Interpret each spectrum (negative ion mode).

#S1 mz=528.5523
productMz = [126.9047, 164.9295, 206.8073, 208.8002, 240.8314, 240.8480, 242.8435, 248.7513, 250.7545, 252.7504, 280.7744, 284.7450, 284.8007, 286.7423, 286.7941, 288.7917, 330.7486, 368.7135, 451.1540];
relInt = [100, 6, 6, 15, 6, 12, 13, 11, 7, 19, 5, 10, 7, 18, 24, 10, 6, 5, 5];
Likely inorganic or metal-containing ion. This scan alone may not settle the call. Confidence 0.78. The spectrum may be mixed. Eluted at 6.2 min.

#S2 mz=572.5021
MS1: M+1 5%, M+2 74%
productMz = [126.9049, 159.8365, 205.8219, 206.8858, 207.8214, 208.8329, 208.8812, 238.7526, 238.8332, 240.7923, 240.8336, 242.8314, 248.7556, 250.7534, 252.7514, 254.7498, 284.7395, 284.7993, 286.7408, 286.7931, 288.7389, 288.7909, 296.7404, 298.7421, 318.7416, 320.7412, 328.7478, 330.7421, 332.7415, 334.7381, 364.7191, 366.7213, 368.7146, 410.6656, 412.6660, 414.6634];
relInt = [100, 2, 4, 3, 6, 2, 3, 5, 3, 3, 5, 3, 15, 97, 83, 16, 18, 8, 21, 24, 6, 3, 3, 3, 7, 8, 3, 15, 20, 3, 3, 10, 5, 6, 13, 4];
Likely inorganic or metal-containing ion. This scan alone may not settle the call. Confidence 0.78. Eluted at 6.2 min.

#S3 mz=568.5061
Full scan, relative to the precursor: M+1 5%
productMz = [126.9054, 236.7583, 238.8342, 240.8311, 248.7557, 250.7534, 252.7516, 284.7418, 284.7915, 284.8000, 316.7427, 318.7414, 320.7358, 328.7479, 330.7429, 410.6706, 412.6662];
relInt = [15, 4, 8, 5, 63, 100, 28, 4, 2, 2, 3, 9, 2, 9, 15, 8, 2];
Likely inorganic or metal-containing ion. Confidence 0.80. Eluted at 6.2 min.

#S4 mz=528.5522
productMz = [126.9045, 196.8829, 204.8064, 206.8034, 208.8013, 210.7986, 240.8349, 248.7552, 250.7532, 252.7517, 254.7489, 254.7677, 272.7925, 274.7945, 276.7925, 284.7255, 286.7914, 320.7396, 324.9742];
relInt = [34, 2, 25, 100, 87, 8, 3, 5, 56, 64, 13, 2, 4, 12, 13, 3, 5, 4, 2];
Likely inorganic or metal-containing ion. Confidence 0.80. The spectrum may be mixed. Eluted at 6.2 min.

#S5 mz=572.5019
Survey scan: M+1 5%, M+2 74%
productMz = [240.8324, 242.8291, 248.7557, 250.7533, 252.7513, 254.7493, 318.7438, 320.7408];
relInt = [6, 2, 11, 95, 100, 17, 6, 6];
Likely inorganic or metal-containing ion. Confidence 0.80. Eluted at 6.2 min.

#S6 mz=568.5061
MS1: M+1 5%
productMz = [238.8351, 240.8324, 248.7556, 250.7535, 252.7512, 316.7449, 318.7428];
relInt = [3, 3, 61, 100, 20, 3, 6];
Likely inorganic or metal-containing ion. Confidence 0.80. Eluted at 6.2 min.

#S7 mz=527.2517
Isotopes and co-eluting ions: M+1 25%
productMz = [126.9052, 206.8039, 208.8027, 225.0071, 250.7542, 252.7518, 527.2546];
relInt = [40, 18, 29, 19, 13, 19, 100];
The ion is C23H43O11S-. This scan alone may not settle the call. Some main peaks are unassigned, so the spectrum may be mixed. Eluted at 6.6 min.

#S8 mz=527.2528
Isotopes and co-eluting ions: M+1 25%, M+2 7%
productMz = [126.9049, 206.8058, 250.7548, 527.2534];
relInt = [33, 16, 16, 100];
Tentative composition C23H43O11S-. This scan alone may not settle the call. Eluted at 6.6 min.

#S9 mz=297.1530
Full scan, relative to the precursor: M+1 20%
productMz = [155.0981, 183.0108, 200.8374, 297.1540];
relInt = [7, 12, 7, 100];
The ion is C16H25O3S-. This scan alone may not settle the call. Eluted at 6.6 min.

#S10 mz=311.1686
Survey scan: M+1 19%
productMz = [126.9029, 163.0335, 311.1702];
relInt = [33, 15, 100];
Tentative composition C17H27O3S-. This scan alone may not settle the call. Eluted at 6.8 min.

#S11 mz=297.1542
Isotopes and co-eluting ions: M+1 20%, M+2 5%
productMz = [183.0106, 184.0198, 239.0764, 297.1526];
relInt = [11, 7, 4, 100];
The ion is C16H25O3S-. This scan alone may not settle the call. Eluted at 6.8 min.

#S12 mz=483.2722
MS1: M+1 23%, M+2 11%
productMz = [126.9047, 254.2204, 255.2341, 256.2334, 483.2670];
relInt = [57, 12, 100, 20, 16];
Probably LPG 16:0, C22H45O9P, as [M-H]-. Confidence 0.82. Eluted at 6.8 min.
Peak formulas, by exact mass: 255.2341 C16H31O2-

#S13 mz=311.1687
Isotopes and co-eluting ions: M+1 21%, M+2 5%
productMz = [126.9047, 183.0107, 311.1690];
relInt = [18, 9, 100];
The ion is C17H27O3S-. This scan alone may not settle the call. Eluted at 6.8 min.

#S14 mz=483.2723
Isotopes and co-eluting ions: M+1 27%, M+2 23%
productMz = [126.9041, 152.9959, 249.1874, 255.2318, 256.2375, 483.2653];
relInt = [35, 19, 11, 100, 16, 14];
Tentatively the lipid LPG 16:0 (C22H45O9P, [M-H]-). Eluted at 6.9 min.

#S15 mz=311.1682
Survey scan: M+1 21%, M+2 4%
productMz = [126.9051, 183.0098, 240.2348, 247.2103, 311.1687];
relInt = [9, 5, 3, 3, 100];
The ion is C17H27O3S-. This scan alone may not settle the call. Eluted at 6.9 min.

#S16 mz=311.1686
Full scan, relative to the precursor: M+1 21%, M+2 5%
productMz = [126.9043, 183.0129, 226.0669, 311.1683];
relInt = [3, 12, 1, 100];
Likely formula C17H28O3S ([M-H]-, ion C17H27O3S-). Confidence 0.96. Eluted at 6.9 min.
Possible structures for C17H28O3S [M-H]- (probability): C11-LAS, CCCCCCC(CCCC)c1ccc(S(=O)(=O)O)cc1 0.22; none of these 0.78
Peak formulas, by exact mass: 183.0129 C8H7O3S-; 311.1683 C17H27O3S- (precursor)

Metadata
Organism or sample type: Asparagopsis taxiformis
Acquired on: Bruker timsTOF
Run details: material: gametophyte thalli; time: Summer; extract: crude extract; sampling year: 2021; month: 8; site: Shikmona
Dataset: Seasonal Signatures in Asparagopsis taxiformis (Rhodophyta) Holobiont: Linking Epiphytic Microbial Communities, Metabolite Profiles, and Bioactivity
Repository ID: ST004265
